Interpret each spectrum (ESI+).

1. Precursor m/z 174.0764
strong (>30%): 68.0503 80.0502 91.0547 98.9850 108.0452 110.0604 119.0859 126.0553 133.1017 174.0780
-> Ion formula probably C7H12NO4+. Observed at 16.3 min.

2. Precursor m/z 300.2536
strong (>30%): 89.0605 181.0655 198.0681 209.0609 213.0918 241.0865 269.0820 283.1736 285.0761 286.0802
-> Ion formula probably C17H34NO3+. The call may need more than this one scan. Much of the strong signal is not assigned to this ion. Observed at 16.2 min.

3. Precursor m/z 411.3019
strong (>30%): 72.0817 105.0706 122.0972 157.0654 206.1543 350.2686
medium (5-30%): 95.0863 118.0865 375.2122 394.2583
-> Ion formula probably C26H39N2O2+. (p = 0.82). Observed at 16.2 min.
Fragment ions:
- 206.1543 = C13H20NO+
- 157.0654 = C11H9O+
- 122.0972 = C8H12N+
- 118.0865 = C5H12NO2+
- 105.0706 = C8H9+
- 95.0863 = C7H11+
- 72.0817 = C4H10N+

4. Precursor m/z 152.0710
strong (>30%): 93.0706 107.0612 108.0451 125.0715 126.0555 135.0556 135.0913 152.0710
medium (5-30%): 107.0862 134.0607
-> Composition C8H10NO2+; not identified further. Observed at 16.2 min.

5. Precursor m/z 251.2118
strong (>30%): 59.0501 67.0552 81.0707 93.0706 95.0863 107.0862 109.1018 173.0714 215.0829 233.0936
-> By mass alone: 109.1018 C8H13+, 107.0862 C8H11+, 95.0863 C7H11+, 93.0706 C7H9+, 81.0707 C6H9+. Observed at 16.2 min.

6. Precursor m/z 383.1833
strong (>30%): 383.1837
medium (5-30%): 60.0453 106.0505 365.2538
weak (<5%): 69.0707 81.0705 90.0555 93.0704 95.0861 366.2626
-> By mass alone: 106.0505 C3H8NO3+, 95.0861 C7H11+, 93.0704 C7H9+, 90.0555 C3H8NO2+, 81.0705 C6H9+, 69.0707 C5H9+. Observed at 16.3 min.

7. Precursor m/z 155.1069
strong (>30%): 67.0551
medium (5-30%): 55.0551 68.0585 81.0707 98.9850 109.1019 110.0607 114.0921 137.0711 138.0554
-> C9H15O2+; most likely C9H14O2 as [M+H]+. No structure assigned. (p = 0.83). Observed at 16.1 min.
Fragment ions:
- 109.1019 = C8H13+ loss of CH2O2
- 81.0707 = C6H9+ loss of C3H6O2
- 67.0551 = C5H7+ loss of C4H8O2
- 55.0551 = C4H7+

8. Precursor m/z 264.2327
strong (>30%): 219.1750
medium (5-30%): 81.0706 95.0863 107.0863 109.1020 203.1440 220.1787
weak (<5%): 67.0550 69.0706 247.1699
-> Ion formula probably C17H30NO+. The call may need more than this one scan. (p = 0.77). Observed at 16.2 min.
Fragment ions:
- 219.1750 = C15H23O+ loss of C2H7N
- 109.1020 = C8H13+
- 107.0863 = C8H11+
- 95.0863 = C7H11+
- 81.0706 = C6H9+
- 69.0706 = C5H9+
- 67.0550 = C5H7+

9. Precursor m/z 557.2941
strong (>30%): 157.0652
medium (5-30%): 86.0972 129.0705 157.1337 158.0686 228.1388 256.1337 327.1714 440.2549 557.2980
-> By mass alone: 157.0652 C11H9O+, 129.0705 C10H9+, 86.0972 C5H12N+. Observed at 16.2 min.

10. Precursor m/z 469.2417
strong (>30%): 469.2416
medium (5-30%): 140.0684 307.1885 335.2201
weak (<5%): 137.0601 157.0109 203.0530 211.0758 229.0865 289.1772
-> C22H38NaO9+; most likely C22H38O9 as [M+Na]+. No structure assigned. Observed at 16.1 min.

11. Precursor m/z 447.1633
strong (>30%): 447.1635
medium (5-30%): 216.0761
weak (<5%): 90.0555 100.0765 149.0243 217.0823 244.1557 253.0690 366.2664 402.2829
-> Ion formula probably C21H28NaO9+. (p = 0.63). Observed at 16.2 min.
Fragment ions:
- 447.1635 = precursor
- 253.0690 = C10H14NaO6+
- 216.0761 = C11H13NaO3+•
- 149.0243 = C8H5O3+

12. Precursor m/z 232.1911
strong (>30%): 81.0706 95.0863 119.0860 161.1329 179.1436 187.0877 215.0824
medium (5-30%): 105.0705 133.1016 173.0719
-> Ion formula probably C12H26NO3+. (p = 0.59). Observed at 16.2 min.
Fragment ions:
- 179.1436 = C12H19O+ loss of 2 H2O + NH3
- 161.1329 = C12H17+ loss of H9NO3
- 133.1016 = C10H13+ loss of C2H13NO3
- 119.0860 = C9H11+
- 105.0705 = C8H9+
- 95.0863 = C7H11+
- 81.0706 = C6H9+

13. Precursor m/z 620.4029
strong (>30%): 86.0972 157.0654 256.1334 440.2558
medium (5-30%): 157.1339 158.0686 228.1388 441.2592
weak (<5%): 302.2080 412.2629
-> By mass alone: 157.1339 C8H17N2O+, 86.0972 C5H12N+. Observed at 16.3 min.

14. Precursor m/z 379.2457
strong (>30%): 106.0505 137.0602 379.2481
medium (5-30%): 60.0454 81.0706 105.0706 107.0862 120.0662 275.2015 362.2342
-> By mass alone: 120.0662 C4H10NO3+, 107.0862 C8H11+, 106.0505 C3H8NO3+, 105.0706 C8H9+, 81.0706 C6H9+. Observed at 16.2 min.

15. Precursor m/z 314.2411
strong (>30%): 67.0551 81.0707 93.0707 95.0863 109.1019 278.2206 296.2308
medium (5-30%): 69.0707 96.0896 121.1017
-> C18H33O4+; most likely C18H32O4 as [M+H]+. No structure assigned. The selected precursor is its M+1 isotope peak. (p = 0.85). Observed at 16.2 min.

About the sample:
Sample origin: Cyrtopodium glutiniferum
Acquired on: Q Exactive Plus
Preparation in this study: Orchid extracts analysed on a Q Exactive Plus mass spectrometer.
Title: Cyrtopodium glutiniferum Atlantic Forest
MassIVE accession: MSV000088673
